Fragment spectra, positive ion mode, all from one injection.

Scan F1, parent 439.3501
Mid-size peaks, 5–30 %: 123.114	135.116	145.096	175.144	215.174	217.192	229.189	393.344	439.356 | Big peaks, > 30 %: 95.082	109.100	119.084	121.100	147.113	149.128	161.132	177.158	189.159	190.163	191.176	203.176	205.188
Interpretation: Losses from the precursor: CH2O2 to 393.344. By mass alone: 145.096 C6H13N2O2+. Ranked ion formulas (unconfirmed): C25H47N2O4+ (81% of fragment height). Elutes at 11.2 min.

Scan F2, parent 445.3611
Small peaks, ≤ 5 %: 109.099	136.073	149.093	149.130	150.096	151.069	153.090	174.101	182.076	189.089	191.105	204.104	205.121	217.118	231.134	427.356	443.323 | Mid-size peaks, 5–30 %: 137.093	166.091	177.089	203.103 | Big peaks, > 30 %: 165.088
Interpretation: Ranked ion formulas (unconfirmed): C24H49N2O5+ (78% of fragment height). Elutes at 11.3 min.

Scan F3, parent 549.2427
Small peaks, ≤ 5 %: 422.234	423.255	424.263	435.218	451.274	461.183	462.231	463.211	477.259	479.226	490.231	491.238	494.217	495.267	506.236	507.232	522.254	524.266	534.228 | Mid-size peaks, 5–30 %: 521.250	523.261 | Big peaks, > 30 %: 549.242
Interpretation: Losses from the precursor: CO to 521.250, C2H2O to 507.232, HNCO to 506.236. Elutes at 11.7 min.

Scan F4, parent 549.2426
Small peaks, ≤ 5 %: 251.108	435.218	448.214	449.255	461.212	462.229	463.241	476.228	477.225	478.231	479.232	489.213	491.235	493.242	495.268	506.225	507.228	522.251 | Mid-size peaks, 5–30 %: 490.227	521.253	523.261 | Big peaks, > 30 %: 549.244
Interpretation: Losses from the precursor: CO to 521.253, C3H2O3 to 463.241. Elutes at 11.8 min.

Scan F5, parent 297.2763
Mid-size peaks, 5–30 %: 91.053 [C7H7+]	93.069 [C7H9+]	97.100 [C7H13+]	111.079 [C7H11O+]	111.115 [C8H15+]	123.115 [C9H15+]	125.094 [C8H13O+]	136.118	153.126	177.160	191.176	248.242	265.248 | Big peaks, > 30 %: 95.085 [C7H11+]	97.065 [C6H9O+]	107.085 [C8H11+]	109.100 [C8H13+]	121.100 [C9H13+]	135.115 [C10H15+]	149.130	163.146	247.238
Interpretation: A weak lead: FA 18:1 methyl ester, C19H36O2, [M+H]+. Elutes at 12.0 min.

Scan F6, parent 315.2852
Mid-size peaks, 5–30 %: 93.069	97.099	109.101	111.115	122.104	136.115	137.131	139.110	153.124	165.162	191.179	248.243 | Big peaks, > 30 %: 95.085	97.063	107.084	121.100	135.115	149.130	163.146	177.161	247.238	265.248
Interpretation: Best ion formula, uncertain: C19H39O3+. A better scan would help confirm this. Some main peaks are unassigned, so the spectrum may be mixed. Elutes at 12.0 min.

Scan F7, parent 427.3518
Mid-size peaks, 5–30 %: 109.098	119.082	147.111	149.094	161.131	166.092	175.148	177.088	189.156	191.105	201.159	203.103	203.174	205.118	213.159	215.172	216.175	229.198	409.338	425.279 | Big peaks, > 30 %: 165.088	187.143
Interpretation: Best ion formula, uncertain: C29H47O2+. A better scan would help confirm this. Some main peaks are unassigned, so the spectrum may be mixed. Elutes at 12.1 min.

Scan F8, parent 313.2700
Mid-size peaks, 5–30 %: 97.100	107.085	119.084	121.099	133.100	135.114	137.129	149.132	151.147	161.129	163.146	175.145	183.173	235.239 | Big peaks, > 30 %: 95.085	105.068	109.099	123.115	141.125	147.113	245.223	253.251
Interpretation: Best ion formula, uncertain: C19H37O3+. A better scan would help confirm this. Some main peaks are unassigned, so the spectrum may be mixed. Elutes at 12.3 min.

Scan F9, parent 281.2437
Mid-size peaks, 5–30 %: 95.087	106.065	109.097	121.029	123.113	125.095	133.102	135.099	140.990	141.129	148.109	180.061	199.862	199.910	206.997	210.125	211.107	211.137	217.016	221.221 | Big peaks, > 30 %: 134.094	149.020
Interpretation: Best ion formula, uncertain: C18H33O2+. A better scan would help confirm this. Some main peaks are unassigned, so the spectrum may be mixed. Elutes at 12.3 min.

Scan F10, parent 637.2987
Small peaks, ≤ 5 %: 161.127	283.105	325.208	351.173	395.078	449.137 | Mid-size peaks, 5–30 %: 147.114	239.041	327.227	335.250	338.022	394.085	469.114 [C21H27O8P2+]	470.111	526.177	583.240 | Big peaks, > 30 %: 337.018	393.080	525.173	581.236 [C29H43O8P2+ (loss of C4H8)]	582.239	637.296
Interpretation: Best ion formula, uncertain: C33H51O8P2+. Elutes at 12.3 min.
Ranked candidates for C33H50O8P2 [M+H]+: CC(C)(C)c1ccc(OP2(=O)OCC3(CO2)COP(=O)(Oc2ccc(C(C)(C)C)cc2C(C)(C)C)OC3)c(C(C)(C)C)c1 0.47 | not listed 0.53

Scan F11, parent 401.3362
Small peaks, ≤ 5 %: 105.936	107.084	109.061	121.059	127.838	139.067	145.093	149.005	149.095	161.091	162.064	178.090	187.150	191.061	192.107	399.218 | Mid-size peaks, 5–30 %: 138.062	151.073	163.074 [C10H11O2+]	191.103 | Big peaks, > 30 %: 137.058 [C8H9O2+]	177.088
Interpretation: Best ion formula, uncertain: C27H45O2+. A better scan would help confirm this. Elutes at 12.4 min.
Ranked candidates for C27H44O2 [M+H]+: CC(=CCCC1(C)CCc2cc(O)cc(C)c2O1)CCCC(C)CCCC(C)C 0.25 | not listed 0.75

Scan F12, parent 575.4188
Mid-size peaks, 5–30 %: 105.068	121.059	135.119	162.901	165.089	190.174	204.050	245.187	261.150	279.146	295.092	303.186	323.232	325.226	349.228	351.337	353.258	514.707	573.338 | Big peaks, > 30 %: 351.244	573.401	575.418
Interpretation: By mass alone: 135.119 C10H15+. Elutes at 13.3 min.

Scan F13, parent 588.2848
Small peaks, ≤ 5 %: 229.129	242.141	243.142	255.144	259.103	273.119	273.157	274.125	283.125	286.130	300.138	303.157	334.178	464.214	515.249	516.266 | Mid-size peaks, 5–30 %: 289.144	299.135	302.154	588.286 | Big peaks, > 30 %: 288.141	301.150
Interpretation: Ranked ion formulas (unconfirmed): C28H48NO8P2+ (100% of fragment height). Elutes at 13.3 min.

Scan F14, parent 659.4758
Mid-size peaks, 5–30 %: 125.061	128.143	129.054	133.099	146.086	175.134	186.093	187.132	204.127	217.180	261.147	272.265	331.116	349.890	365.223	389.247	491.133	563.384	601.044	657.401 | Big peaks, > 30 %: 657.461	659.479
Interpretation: By mass alone: 128.143 C8H18N+, 125.061 C7H9O2+. Elutes at 13.5 min.

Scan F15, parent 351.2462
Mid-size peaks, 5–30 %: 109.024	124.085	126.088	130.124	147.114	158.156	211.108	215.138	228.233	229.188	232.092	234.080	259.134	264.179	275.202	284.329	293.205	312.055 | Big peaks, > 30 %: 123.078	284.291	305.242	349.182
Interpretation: Losses from the precursor: CH2O2 to 305.242. By mass alone: 130.124 C7H16NO+. Elutes at 13.9 min.

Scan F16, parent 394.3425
Small peaks, ≤ 5 %: 106.066	133.088	135.098	251.165	282.216	323.314	324.260 | Mid-size peaks, 5–30 %: 134.095 [C9H12N+]	322.248	323.255 | Big peaks, > 30 %: 394.343 [C28H44N+ (precursor)]
Interpretation: Tentatively DODPA, CC(C)(C)CC(C)(C)c1ccc(Nc2ccc(C(C)(C)CC(C)(C)C)cc2)cc1 (C28H43N, [M+H]+). A better scan would help confirm this. Elutes at 14.1 min.
Ranked candidates for C28H43N [M+H]+: DODPA, CC(C)(C)CC(C)(C)c1ccc(Nc2ccc(C(C)(C)CC(C)(C)C)cc2)cc1 0.57 | CCC(C)CC(C)(C)c1ccc(Nc2ccc(C(C)(C)CC(C)(C)C)cc2)cc1 0.03 | not listed 0.40

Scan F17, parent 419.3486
Small peaks, ≤ 5 %: 99.001	119.119	126.940	134.047	137.102	142.054	152.982	165.128	171.138	179.137	221.048	253.132	284.795	286.990	297.102	321.139	374.173 | Mid-size peaks, 5–30 %: 125.057	154.056	365.245	419.352 [C27H47O3+ (precursor)] | Big peaks, > 30 %: 153.053 [C8H9O3+]
Interpretation: Best ion formula, uncertain: C27H47O3+. A better scan would help confirm this. Elutes at 14.2 min.

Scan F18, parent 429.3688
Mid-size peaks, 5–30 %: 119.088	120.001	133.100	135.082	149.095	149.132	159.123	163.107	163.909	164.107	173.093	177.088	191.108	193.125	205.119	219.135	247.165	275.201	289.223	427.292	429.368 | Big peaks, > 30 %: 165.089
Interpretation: Best ion formula, uncertain: C29H49O2+. Some main peaks are unassigned, so the spectrum may be mixed. Elutes at 14.3 min.

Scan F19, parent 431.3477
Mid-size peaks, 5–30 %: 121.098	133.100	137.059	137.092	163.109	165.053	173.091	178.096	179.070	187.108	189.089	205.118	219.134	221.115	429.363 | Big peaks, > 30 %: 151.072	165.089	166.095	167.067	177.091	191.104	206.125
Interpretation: Best ion formula, uncertain: C28H47O3+. A better scan would help confirm this. Some main peaks are unassigned, so the spectrum may be mixed. Elutes at 14.4 min.

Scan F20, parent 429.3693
Small peaks, ≤ 5 %: 119.087 [C9H11+]	150.099	179.113	203.105 [C13H15O2+]	219.135	261.185 [C17H25O2+] | Mid-size peaks, 5–30 %: 136.087	137.094 [C9H13O+]	149.095 [C10H13O+]	151.071	163.109	164.081	166.093	175.110 [C12H15O+]	177.090 [C11H13O2+]	191.104	205.122 [C13H17O2+]	206.122	233.151 [C15H21O2+]	247.169 [C16H23O2+]	429.368 [C29H49O2+ (precursor)] | Big peaks, > 30 %: 165.089 [C10H13O2+]
Interpretation: C29H49O2+; most likely C29H48O2 as [M+H]+. No structure assigned. Class: Prenol lipids. Elutes at 14.9 min.
Ranked candidates for C29H48O2 [M+H]+: C=C(C)CCCC(C)CCCC(C)CCCC1(C)CCc2c(C)c(O)c(C)c(C)c2O1 0.30 | C=C(C)C(CCC(C)CCCC(C)C)CCC1(C)CCc2c(C)c(O)c(C)c(C)c2O1 0.03 | not listed 0.67

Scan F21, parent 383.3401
Small peaks, ≤ 5 %: 61.077 [C2H9N2+]	149.011	156.128	160.042	185.101	213.139 [C14H17N2+]	228.162	269.187	343.223	381.320 | Mid-size peaks, 5–30 %: 143.062 [C9H7N2+]	186.118	188.124	189.130	199.122 [C13H15N2+]	200.129	224.883	281.095	367.210	368.316 | Big peaks, > 30 %: 187.121 [C12H15N2+]	383.340 [C26H43N2+ (precursor)]
Interpretation: Best ion formula, uncertain: C26H43N2+. A better scan would help confirm this. Elutes at 15.1 min.

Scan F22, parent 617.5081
Small peaks, ≤ 5 %: 160.810	180.105	227.838	319.249 [C17H35O5+]	321.083	321.295	321.813	321.935	322.306	333.256	382.207	403.444	413.091	414.462	438.860	447.459	505.214	611.847 | Mid-size peaks, 5–30 %: 322.240	481.258 | Big peaks, > 30 %: 321.237 [C18H34NaO3+]	617.508 [C37H70NaO5+ (precursor)]
Interpretation: C37H70NaO5+; most likely C37H70O5 as [M+Na]+. No structure assigned. A better scan would help confirm this. Elutes at 15.7 min.

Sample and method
Organism or sample type: Homo sapiens
MS platform: maXis
Study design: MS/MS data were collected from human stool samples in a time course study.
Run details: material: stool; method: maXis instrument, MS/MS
Project: Human Stool Study from Human Stool
